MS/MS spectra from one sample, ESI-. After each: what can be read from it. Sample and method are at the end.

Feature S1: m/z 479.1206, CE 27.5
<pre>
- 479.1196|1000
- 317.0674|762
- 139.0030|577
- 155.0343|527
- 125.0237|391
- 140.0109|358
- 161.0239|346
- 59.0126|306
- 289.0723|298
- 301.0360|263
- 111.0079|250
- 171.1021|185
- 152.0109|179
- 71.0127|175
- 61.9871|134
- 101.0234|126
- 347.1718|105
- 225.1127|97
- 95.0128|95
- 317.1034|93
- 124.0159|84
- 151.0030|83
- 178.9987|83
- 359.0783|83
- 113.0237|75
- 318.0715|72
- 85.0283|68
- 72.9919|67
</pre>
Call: Precursor loses C6H10O5 to 317.0674. Formula candidates: C23H19N4O8- (87% of fragment height). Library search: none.

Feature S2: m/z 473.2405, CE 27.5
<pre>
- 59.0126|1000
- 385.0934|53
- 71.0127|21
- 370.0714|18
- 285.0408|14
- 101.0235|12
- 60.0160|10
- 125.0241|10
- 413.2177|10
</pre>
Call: Formula candidates: C24H33N4O6- (72% of fragment height). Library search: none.

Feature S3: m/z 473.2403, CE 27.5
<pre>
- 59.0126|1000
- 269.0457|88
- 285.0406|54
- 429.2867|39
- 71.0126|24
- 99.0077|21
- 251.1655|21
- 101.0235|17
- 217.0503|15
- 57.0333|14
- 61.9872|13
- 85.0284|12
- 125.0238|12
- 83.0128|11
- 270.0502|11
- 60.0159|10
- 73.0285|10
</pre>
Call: Formula candidates: C24H33N4O6- (84% of fragment height). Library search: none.

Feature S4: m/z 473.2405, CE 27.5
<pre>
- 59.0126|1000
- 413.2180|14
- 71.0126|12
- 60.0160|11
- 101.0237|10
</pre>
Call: Formula candidates: C24H33N4O6- (84% of fragment height). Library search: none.

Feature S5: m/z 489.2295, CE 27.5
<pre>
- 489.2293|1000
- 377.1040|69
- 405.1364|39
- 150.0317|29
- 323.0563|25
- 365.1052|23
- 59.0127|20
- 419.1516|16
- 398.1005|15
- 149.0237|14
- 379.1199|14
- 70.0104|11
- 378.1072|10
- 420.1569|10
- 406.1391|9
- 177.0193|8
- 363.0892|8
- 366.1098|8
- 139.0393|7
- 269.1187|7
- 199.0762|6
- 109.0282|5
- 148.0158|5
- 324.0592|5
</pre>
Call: Ion formula probably C30H33O6-. Confidence 0.77.
Annotated peaks: 139.0393: C7H7O3-; 149.0237: C8H5O3-; 150.0317: C8H6O3-•; 177.0193: C9H5O4-; 199.0762: C13H11O2-; 269.1187: C17H17O3-; 323.0563: C18H11O6-; 377.1040: C22H17O6-; 379.1199: C22H19O6-; 419.1516: C25H23O6- (C5H10 lost); 420.1569: C25H24O6-•; 489.2293: C30H33O6- (precursor)

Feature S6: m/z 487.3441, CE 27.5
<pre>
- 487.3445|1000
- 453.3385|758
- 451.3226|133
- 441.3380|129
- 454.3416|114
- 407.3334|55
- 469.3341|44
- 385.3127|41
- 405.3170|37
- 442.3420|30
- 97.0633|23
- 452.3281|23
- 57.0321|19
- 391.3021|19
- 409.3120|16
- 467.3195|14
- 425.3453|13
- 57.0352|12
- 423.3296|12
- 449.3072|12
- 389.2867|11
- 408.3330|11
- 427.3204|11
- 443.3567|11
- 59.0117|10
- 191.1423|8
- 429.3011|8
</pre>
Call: The ion is C30H47O5-.

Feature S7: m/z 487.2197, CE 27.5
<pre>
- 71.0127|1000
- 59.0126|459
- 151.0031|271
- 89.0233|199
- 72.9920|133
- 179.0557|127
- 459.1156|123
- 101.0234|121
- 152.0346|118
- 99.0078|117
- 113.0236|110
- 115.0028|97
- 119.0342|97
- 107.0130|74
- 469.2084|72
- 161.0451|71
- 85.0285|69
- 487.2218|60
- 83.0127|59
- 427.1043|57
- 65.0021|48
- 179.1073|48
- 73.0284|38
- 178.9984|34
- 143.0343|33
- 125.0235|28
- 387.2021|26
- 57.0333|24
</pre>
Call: Formula candidates: C24H31N4O7- (87% of fragment height). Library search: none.

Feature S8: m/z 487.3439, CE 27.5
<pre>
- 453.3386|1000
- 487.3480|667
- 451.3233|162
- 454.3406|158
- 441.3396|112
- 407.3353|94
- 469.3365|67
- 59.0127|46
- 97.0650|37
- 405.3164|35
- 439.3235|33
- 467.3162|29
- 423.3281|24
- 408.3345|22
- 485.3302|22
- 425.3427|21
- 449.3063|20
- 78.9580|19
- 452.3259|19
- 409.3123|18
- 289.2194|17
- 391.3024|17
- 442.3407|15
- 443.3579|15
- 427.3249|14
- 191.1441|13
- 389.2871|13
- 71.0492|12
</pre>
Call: Precursor loses 2 H2O to 451.3233, CH2O2 to 441.3396. Formula: undetermined. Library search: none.

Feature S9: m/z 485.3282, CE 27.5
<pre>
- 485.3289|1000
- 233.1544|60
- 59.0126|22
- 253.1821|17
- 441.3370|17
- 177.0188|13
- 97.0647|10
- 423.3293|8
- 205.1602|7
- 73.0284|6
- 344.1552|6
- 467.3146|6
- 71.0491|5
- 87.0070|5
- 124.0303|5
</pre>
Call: C30H45O5-; most likely C30H46O5 as [M-H]-. No structure assigned. Confidence 0.82.
Annotated peaks: 177.0188: C9H5O4-; 205.1602: C14H21O-; 233.1544: C15H21O2-; 253.1821: C15H25O3-; 441.3370: C29H45O3- (CO2 lost); 485.3289: C30H45O5- (precursor)

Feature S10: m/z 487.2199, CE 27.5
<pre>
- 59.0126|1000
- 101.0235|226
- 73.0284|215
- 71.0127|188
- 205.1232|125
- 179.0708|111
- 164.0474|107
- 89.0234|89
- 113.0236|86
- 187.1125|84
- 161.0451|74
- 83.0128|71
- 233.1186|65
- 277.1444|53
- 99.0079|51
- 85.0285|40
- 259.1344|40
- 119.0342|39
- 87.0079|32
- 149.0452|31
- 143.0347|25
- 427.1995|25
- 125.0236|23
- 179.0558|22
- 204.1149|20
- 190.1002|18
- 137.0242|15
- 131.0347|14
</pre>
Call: Formula candidates: C24H31N4O7- (100% of fragment height). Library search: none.

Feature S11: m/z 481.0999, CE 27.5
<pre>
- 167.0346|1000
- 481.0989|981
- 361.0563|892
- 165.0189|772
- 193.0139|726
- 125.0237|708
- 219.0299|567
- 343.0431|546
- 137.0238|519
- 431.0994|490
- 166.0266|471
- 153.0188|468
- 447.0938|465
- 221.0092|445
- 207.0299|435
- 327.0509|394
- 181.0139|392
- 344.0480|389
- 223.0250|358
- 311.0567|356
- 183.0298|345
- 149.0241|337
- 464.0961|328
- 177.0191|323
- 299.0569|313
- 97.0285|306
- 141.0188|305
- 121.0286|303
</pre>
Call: C21H21O13-; most likely C21H22O13 as [M-H]-. No structure assigned. Confidence 0.83.
Annotated peaks: 125.0237: C6H5O3-; 137.0238: C7H5O3-; 141.0188: C6H5O4-; 149.0241: C8H5O3-; 153.0188: C7H5O4-; 165.0189: C8H5O4-; 166.0266: C8H6O4-•; 167.0346: C8H7O4-; 177.0191: C9H5O4-; 181.0139: C8H5O5-; 183.0298: C8H7O5-; 193.0139: C9H5O5-; 207.0299: C10H7O5-; 219.0299: C11H7O5-; 223.0250: C10H7O6-; 299.0569: C16H11O6-; 311.0567: C17H11O6-; 327.0509: C17H11O7-; 361.0563: C17H13O9-; 464.0961: C21H20O12-•; 481.0989: C21H21O13- (precursor)

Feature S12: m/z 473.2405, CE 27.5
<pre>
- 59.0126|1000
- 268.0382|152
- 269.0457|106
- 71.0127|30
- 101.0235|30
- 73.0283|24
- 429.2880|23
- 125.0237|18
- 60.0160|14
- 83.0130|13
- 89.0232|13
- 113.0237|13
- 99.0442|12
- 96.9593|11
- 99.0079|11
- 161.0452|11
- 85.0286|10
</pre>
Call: Formula candidates: C24H33N4O6- (89% of fragment height). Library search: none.

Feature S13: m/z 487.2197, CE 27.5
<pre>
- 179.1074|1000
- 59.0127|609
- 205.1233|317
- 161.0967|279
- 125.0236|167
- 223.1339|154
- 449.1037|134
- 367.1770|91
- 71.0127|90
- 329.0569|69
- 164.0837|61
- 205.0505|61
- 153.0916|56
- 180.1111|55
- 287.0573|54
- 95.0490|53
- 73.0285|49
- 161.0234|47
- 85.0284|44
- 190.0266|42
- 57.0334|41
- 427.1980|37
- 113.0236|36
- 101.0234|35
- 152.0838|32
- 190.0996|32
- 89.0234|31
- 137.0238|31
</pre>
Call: Formula candidates: C24H31N4O7- (91% of fragment height). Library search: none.

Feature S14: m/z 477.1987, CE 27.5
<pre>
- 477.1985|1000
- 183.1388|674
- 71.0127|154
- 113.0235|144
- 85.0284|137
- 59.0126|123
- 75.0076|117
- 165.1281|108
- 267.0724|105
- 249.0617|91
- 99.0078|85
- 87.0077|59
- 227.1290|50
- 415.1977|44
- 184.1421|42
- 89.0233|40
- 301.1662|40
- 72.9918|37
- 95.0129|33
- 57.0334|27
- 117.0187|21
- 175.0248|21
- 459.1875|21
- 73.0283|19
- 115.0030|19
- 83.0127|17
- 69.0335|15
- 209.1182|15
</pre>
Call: Ion formula probably C21H33O12-. This spectrum alone may not be enough to confirm it. Confidence 0.58.
Chance of each structure for C19H30O10 [M+CH3COO]-: 28% COc1cc(CCCO)ccc1OC(CO)COC1OC(CO)C(O)C(O)C1O; 72% something else
Annotated peaks: 113.0235: C5H5O3-; 165.1281: C11H17O-; 183.1388: C11H19O2-; 227.1290: C12H19O4-; 249.0617: C9H13O8-; 267.0724: C9H15O9-; 301.1662: C15H25O6-; 415.1977: C20H31O9- (CH2O3 lost); 477.1985: C21H33O12- (precursor)

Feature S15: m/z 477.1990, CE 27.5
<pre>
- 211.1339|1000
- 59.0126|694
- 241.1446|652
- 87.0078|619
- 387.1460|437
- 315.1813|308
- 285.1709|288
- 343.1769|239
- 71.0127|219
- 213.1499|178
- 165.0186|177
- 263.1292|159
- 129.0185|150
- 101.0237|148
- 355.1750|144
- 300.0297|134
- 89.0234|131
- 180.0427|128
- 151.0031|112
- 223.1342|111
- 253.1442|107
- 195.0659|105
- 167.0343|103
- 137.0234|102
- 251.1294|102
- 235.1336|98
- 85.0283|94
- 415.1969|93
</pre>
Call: Formula candidates: C22H29N4O8- (96% of fragment height). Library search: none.

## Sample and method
Study organism: Ormosia hosiei
MS platform: Q Exactive
Project: Reference metabolome of Ormosia hosiei, several tissues, redundant spectra removed
